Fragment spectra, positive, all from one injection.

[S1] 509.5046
mz 89.057 intensity 0.13
mz 135.116 intensity 0.05 C10H15+
mz 140.079 intensity 0.06
mz 243.238 intensity 0.06
mz 253.155 intensity 0.05
mz 253.260 intensity 0.16
mz 254.246 intensity 0.76 C16H32NO+
mz 255.252 intensity 0.19
mz 256.297 intensity 0.05
mz 271.272 intensity 0.10 C16H35N2O+
mz 272.276 intensity 0.04
mz 281.239 intensity 0.04
mz 281.298 intensity 0.08
mz 282.278 intensity 0.82 C18H36NO+
mz 283.252 intensity 0.07
mz 283.285 intensity 0.16
mz 284.271 intensity 0.07
mz 295.307 intensity 0.06
mz 299.307 intensity 0.04
mz 301.158 intensity 0.04
mz 310.310 intensity 0.18
mz 311.314 intensity 0.07
mz 324.139 intensity 0.07
mz 346.292 intensity 0.06
mz 491.848 intensity 0.07
mz 507.314 intensity 0.12
mz 507.369 intensity 0.05
mz 509.501 intensity 1.00 C32H65N2O2+ (precursor)
Identity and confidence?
Tentative composition C32H65N2O2+. A better scan would help confirm this. Eluted at 9.7 min.
Possible structures for C32H64N2O2 [M+H]+ (probability): N-[2-(tetradecanoylamino)ethyl]hexadecanamide, CCCCCCCCCCCCCCCC(=O)NCCNC(=O)CCCCCCCCCCCCC, p=11%; N-[4-(tetradecanoylamino)butyl]tetradecanamide, CCCCCCCCCCCCCC(=O)NCCCCNC(=O)CCCCCCCCCCCCC, p=3%; none of these, p=86%

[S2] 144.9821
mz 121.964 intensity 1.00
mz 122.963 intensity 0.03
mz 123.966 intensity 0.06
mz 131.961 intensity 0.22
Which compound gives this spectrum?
Likely inorganic or metal-containing ion. Eluted at 9.8 min.

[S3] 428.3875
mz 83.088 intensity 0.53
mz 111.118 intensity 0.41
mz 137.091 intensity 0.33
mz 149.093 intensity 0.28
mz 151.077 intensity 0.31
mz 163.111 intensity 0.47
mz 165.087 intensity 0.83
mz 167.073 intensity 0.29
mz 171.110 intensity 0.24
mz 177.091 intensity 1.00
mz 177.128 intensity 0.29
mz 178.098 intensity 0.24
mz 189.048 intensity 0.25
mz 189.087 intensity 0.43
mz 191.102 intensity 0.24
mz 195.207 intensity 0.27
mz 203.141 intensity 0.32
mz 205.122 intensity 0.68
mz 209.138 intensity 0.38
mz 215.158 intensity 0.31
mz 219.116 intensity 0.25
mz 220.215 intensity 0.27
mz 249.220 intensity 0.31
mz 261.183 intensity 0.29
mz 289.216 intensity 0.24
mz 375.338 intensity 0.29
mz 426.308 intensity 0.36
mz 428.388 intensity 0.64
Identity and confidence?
By mass alone: 163.111 C11H15O+. Eluted at 9.7 min.

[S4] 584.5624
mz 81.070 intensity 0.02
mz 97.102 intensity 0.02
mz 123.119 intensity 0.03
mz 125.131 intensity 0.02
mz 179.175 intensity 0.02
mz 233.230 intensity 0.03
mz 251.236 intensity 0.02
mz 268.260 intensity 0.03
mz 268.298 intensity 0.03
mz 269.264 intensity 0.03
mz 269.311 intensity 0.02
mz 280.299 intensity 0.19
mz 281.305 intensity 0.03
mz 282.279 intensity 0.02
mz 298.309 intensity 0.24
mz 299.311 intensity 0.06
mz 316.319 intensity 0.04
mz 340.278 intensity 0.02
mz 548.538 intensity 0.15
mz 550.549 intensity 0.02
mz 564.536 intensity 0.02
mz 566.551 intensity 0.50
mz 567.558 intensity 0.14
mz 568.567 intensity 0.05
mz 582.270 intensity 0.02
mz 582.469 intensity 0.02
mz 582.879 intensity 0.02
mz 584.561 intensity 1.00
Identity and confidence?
Composition C36H74NO4+; not identified further. Eluted at 9.8 min.

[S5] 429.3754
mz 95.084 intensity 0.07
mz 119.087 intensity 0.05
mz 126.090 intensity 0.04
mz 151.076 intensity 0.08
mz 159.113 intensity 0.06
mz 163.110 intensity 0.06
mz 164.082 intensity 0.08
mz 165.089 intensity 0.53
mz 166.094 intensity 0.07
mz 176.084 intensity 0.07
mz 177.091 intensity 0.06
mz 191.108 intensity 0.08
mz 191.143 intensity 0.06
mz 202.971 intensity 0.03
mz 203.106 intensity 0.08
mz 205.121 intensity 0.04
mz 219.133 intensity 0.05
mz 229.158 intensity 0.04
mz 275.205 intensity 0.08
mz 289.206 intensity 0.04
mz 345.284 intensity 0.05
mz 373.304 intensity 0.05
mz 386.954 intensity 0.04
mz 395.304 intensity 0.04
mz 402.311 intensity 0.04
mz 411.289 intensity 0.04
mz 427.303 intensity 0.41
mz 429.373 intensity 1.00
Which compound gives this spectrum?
By mass alone: 126.090 C7H12NO+. Eluted at 9.7 min.

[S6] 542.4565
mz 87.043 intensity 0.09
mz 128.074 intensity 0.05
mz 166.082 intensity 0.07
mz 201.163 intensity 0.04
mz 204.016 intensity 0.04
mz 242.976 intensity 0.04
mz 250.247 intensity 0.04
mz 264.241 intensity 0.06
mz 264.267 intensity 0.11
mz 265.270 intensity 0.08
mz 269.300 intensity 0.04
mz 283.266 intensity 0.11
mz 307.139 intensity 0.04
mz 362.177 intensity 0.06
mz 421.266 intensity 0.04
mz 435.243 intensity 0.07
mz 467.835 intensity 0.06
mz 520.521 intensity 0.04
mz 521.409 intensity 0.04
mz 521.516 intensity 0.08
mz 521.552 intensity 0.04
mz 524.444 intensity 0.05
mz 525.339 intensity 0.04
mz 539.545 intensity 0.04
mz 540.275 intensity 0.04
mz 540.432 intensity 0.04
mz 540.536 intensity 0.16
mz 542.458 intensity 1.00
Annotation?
Mass differences fit H2O to 524.444. By mass alone: 87.043 C4H7O2+. Eluted at 9.8 min.

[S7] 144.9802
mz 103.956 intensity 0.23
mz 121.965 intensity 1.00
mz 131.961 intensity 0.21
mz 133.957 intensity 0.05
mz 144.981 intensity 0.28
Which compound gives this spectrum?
Likely inorganic or metal-containing ion. Eluted at 9.7 min.

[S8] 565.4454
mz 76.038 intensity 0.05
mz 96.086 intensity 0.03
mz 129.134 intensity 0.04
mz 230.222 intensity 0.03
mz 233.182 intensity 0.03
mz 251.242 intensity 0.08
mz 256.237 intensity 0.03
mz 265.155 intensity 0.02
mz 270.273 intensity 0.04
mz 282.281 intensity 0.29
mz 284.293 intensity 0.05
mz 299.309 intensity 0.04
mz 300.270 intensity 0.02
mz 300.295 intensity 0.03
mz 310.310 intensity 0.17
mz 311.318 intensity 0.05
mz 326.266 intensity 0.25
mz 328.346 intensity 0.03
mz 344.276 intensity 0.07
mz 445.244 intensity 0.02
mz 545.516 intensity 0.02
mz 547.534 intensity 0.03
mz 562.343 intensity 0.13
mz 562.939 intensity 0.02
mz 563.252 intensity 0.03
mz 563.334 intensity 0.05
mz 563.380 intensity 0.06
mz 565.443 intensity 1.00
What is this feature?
Tentative composition C32H62NaO6+. This ion alone may not settle the call. Eluted at 9.7 min.

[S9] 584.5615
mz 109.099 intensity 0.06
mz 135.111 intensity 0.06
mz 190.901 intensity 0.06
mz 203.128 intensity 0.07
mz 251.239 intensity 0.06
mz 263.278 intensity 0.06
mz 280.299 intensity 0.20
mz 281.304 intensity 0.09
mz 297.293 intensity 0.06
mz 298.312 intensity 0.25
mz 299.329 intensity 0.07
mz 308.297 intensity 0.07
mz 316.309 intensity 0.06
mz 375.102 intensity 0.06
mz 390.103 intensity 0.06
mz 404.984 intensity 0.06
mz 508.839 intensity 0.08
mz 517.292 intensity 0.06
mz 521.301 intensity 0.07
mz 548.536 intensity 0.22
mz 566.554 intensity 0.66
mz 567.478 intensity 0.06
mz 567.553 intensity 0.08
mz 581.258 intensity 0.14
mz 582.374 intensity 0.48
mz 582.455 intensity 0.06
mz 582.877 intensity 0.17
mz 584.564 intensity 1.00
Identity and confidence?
Mass differences fit 2 H2O to 548.536. Eluted at 9.8 min.

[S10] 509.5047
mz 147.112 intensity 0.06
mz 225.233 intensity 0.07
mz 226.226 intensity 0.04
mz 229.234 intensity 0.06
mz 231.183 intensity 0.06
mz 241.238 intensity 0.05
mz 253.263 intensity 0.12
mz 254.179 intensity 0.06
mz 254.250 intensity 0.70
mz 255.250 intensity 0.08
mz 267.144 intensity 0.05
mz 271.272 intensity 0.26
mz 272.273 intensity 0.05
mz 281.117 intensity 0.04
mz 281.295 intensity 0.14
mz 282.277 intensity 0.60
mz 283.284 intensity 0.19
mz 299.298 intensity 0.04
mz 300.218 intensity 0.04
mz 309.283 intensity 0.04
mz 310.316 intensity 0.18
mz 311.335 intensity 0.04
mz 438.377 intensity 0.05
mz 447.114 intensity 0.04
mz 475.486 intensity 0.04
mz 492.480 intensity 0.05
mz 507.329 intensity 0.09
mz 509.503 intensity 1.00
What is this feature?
Tentative composition C32H65N2O2+. A better scan would help confirm this. Eluted at 9.7 min.

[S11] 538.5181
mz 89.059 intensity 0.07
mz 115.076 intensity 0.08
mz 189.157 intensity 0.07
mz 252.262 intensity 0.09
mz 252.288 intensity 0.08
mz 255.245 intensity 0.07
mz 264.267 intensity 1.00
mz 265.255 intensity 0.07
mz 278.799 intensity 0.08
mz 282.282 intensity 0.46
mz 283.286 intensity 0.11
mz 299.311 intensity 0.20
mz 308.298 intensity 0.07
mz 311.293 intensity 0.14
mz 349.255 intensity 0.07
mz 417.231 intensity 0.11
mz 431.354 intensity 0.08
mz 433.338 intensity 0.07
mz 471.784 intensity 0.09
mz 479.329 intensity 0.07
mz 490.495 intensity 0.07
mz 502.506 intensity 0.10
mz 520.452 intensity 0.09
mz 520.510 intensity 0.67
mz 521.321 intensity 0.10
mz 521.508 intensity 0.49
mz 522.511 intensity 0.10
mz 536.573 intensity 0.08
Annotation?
Likely formula C34H67NO3 ([M+H]+, ion C34H68NO3+). Eluted at 9.8 min.

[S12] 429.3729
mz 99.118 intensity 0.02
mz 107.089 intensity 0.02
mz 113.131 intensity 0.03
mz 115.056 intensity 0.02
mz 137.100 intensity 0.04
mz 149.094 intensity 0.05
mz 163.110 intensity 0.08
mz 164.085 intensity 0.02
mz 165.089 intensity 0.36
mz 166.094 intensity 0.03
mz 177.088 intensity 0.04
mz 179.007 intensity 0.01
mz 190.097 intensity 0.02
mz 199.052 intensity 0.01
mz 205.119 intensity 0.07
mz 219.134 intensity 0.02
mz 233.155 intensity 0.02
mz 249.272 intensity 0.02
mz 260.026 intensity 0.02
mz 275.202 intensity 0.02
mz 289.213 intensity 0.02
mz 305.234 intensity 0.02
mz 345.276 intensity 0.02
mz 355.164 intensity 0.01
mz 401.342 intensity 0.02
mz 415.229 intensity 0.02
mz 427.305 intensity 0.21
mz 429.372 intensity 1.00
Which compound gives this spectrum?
Composition C29H49O2+; not identified further. A better scan would help confirm this. Eluted at 9.7 min.

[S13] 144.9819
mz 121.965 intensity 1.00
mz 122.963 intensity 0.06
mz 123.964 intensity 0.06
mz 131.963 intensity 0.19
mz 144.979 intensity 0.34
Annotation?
Likely inorganic or metal-containing ion. Eluted at 9.8 min.

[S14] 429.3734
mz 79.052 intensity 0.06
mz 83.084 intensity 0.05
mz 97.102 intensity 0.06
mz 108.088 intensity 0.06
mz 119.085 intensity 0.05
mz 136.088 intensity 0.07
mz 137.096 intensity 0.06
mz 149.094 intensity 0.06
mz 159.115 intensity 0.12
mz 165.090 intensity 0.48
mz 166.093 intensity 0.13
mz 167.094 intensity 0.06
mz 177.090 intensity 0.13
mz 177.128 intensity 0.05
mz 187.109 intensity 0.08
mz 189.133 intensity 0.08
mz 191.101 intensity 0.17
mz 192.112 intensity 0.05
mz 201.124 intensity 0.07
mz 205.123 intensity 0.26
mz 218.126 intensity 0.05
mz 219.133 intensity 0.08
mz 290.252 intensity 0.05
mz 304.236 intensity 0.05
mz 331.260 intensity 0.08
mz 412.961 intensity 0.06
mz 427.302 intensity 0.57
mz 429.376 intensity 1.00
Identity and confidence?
By mass alone: 119.085 C9H11+. Eluted at 9.7 min.

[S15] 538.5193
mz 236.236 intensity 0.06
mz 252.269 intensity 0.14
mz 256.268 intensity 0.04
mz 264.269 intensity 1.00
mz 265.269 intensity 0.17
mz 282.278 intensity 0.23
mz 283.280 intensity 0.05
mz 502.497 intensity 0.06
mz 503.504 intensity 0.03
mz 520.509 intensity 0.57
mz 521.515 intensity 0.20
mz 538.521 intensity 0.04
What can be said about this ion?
Composition C34H68NO3+; not identified further. A better scan would help confirm this. Eluted at 9.9 min.

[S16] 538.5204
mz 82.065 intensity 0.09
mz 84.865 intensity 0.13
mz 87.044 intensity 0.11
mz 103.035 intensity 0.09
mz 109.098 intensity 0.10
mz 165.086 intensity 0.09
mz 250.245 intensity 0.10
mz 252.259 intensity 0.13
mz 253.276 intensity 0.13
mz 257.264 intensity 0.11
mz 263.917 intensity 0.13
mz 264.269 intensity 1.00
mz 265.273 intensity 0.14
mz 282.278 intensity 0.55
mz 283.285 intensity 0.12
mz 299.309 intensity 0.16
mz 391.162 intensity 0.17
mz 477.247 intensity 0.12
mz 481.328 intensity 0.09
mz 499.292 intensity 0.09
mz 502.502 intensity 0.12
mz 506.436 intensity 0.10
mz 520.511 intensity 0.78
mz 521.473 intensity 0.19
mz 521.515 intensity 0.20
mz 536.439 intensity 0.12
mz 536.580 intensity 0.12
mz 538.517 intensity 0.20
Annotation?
Composition C34H68NO3+; not identified further. Eluted at 9.8 min.

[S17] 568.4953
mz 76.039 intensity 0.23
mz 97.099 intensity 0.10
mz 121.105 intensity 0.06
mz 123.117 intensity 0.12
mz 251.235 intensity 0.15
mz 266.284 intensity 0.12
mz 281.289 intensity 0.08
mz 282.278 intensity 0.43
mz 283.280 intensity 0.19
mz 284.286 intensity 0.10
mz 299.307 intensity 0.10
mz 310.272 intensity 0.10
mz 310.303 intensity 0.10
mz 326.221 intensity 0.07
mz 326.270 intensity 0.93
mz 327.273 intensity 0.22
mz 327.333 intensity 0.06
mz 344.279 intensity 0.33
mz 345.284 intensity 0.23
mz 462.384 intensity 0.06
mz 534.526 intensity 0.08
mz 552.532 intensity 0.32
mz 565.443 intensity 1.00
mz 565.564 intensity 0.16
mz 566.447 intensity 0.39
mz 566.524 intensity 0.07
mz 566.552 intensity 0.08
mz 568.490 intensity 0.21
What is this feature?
Composition C34H66NO5+; not identified further. Eluted at 9.7 min.

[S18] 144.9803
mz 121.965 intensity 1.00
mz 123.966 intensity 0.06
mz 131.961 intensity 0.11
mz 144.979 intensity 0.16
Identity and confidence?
Likely inorganic or metal-containing ion. A better scan would help confirm this. Eluted at 9.8 min.

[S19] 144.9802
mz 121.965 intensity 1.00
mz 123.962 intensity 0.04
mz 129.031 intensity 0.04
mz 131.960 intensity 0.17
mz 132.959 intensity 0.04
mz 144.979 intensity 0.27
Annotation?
Likely inorganic or metal-containing ion. Eluted at 9.7 min.

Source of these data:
Organism or sample type: Homo sapiens
Mass spectrometer: maXis impact HD
Extract: 90% ethanol-water
Method: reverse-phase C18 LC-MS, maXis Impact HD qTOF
Material: stool (fecal swab)
Title: American Gut Phase 1 - Metabolomics
Repository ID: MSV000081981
